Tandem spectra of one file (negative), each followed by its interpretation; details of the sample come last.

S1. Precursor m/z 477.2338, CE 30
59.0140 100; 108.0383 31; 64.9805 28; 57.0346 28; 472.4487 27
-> Best ion formula, uncertain: C22H37O11-. Estimated probability 0.75. Retention time: 97 s.
Fragment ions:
57.0346 C3H5O-
59.0140 C2H3O2-

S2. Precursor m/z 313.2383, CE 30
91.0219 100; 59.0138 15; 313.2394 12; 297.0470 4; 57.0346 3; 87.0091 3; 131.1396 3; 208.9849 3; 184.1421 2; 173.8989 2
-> Composition C18H33O4-; not identified further. A better scan would help confirm this. Some main peaks are unassigned, so the spectrum may be mixed. The spectrum may be mixed. Retention time: 97 s.

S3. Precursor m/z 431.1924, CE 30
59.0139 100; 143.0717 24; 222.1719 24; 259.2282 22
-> Best ion formula, uncertain: C20H31O10-. A better scan would help confirm this. Estimated probability 0.89. The spectrum may be mixed. Retention time: 97 s.
Fragment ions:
59.0139 C2H3O2-
143.0717 C7H11O3-

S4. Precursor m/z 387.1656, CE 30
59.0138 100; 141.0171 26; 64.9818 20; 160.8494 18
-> Best ion formula, uncertain: C18H27O9-. Estimated probability 0.79. The spectrum may be mixed. Retention time: 97 s.
Fragment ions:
59.0138 C2H3O2-

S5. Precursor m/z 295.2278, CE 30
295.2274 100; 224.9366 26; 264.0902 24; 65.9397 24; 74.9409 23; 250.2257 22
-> Composition C18H31O3-; not identified further. A better scan would help confirm this. The spectrum may be mixed. Retention time: 98 s.

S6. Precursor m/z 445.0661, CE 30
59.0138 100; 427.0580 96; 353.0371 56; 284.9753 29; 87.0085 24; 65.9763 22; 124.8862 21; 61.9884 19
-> No annotation. The spectrum may be mixed. Retention time: 98 s.

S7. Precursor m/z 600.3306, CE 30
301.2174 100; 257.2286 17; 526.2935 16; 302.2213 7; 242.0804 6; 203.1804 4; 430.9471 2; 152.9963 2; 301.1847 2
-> Tentatively the lipid LPC 20:5 (C28H48NO7P, [M+CH3COO]-). Estimated probability 0.52. Retention time: 98 s.
Fragment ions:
242.0804 C7H17NO6P-
301.2174 C20H29O2-
526.2935 C27H45NO7P- loss of C3H6O2

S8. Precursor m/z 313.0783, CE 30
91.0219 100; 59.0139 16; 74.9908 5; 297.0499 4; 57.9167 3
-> Ranked ion formulas (unconfirmed): C11H21O6S2-, score 0.88. The first would be C11H22O6S2 as [M-H]-. Under C11H21O6S2-: fragment formulas: 91.0219 C3H7OS-, 74.9908 C2H3OS-, 59.0139 C2H3O2-. The spectrum may be mixed. Retention time: 98 s.

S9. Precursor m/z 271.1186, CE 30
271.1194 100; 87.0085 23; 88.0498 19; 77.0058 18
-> Composition C13H19O6-; not identified further. A better scan would help confirm this. The spectrum may be mixed. Retention time: 98 s.

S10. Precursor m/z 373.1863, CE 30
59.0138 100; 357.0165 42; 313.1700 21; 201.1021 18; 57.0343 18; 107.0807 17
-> Best ion formula, uncertain: C18H29O8-. A better scan would help confirm this. Estimated probability 0.84. Retention time: 98 s.
Fragment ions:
57.0343 C3H5O-
59.0138 C2H3O2-

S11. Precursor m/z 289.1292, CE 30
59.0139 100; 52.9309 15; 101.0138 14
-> Best ion formula, uncertain: C13H21O7-. Estimated probability 0.64. Retention time: 99 s.
Fragment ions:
59.0139 C2H3O2-

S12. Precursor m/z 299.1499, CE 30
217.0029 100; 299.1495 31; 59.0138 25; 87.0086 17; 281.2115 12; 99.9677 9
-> Best ion formula, uncertain: C15H23O6-. This ion alone may not settle the call. The spectrum may be mixed. Retention time: 99 s.

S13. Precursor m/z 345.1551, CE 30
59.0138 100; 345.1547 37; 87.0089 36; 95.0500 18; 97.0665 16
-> Best ion formula, uncertain: C16H25O8-. Estimated probability 0.81. The spectrum may be mixed. Retention time: 99 s.
Fragment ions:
59.0138 C2H3O2-
87.0089 C3H3O3-
95.0500 C6H7O-
97.0665 C6H9O-
345.1547 C16H25O8- precursor

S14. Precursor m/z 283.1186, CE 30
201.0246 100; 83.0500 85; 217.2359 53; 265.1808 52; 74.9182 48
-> Best ion formula, uncertain: C14H19O6-. A better scan would help confirm this. The spectrum may be mixed. Retention time: 99 s.

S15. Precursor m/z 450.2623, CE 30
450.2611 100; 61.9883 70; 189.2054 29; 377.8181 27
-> Best ion formula, uncertain: C21H41NO7P-. A better scan would help confirm this. Estimated probability 0.71. Retention time: 99 s.

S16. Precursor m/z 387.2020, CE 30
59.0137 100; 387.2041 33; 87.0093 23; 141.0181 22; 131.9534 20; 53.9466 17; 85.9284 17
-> Best ion formula, uncertain: C19H31O8-. A better scan would help confirm this. Estimated probability 0.82. The spectrum may be mixed. Retention time: 99 s.
Fragment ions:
59.0137 C2H3O2-
87.0093 C3H3O3-
387.2041 C19H31O8- precursor

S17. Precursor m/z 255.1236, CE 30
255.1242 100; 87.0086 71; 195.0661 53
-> Composition C13H19O5-; not identified further. A better scan would help confirm this. Estimated probability 0.93. The spectrum may be mixed. Retention time: 99 s.
Possible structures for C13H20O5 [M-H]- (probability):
0.07 Tricladic acid A, C=C(C(=O)O)C(=CCCCCCC(C)O)C(=O)O
0.05 Tricladic acid B, C=C(C(=O)O)C(=CCCCCC(O)CC)C(=O)O
0.03 Tricladic acid C, C=C(C(=O)O)C(=CCCCCCCCO)C(=O)O
0.85 none of these
Fragment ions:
87.0086 C3H3O3- loss of C10H16O2
195.0661 C10H11O4- loss of C3H8O
255.1242 C13H19O5- precursor

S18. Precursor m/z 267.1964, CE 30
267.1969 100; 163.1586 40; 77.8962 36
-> Best ion formula, uncertain: C16H27O3-. This ion alone may not settle the call. The spectrum may be mixed. Retention time: 99 s.

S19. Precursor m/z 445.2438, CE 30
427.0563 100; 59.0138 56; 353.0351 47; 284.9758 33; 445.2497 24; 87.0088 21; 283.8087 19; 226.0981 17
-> Best ion formula, uncertain: C22H37O9-. This ion alone may not settle the call. Some main peaks are unassigned, so the spectrum may be mixed. The spectrum may be mixed. Retention time: 99 s.

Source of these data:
Sample origin: Caenorhabditis elegans
Instrument: Thermo Orbitrap ID-X Tribrid
Method: negative mode lipidomics, C18
Time: day 1 adult
Material: whole worms (day 1 adults)
Genotype: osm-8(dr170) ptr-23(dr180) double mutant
Medium: NGM plates with OP50, 51 mM NaCl
Run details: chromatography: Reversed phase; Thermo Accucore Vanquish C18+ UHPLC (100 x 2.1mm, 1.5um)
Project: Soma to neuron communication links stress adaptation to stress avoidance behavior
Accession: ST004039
